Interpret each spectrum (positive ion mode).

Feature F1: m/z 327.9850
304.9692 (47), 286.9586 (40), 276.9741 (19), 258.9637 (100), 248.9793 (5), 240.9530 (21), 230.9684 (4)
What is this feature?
Reads as inorganic or metal-containing ion. tR 0.6 min.

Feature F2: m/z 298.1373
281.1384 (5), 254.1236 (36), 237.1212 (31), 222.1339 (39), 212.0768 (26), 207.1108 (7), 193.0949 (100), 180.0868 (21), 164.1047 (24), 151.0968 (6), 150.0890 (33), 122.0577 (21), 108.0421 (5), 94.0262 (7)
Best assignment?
Ion C11H21N3NaO5+, likely [M+Na]+ of C11H21N3O5; structure open. This ion alone may not settle the call. tR 4.9 min.
Peak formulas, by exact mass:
94.0262 C3H5NNaO+
108.0421 C4H7NNaO+
122.0577 C5H9NNaO+
150.0890 C7H13NNaO+
151.0968 C6H15O4+
164.1047 C8H15NNaO+
180.0868 C6H14NO5+
193.0949 C8H14N2NaO2+
207.1108 C9H16N2NaO2+ loss of C2H5NO3
222.1339 C9H20NO5+ loss of C2HN2Na
237.1212 C10H18N2NaO3+ loss of CH3NO2

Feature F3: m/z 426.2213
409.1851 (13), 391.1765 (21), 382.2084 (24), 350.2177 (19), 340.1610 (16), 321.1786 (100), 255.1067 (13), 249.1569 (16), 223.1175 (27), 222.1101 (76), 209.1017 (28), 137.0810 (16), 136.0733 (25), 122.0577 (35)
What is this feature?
By mass alone: 137.0810 C5H13O4+. tR 7.3 min.

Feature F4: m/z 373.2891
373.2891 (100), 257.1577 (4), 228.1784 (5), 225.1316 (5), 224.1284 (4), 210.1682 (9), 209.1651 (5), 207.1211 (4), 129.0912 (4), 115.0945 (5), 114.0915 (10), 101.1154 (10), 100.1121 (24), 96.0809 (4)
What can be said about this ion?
Ion C19H38N3O4+, likely [M+H]+ of C19H37N3O4; structure open. The selected precursor is its M+1 isotope peak. tR 4.2 min.

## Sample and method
Source given for the study: environmental samples
Mass spectrometer: Q Exactive
Extract: solid phase extraction (PPL), methanol
Material: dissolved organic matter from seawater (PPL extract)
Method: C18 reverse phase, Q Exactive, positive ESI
Study: Lab ETNP 2017 and 2018
Tags: DOM, marine metabolomes
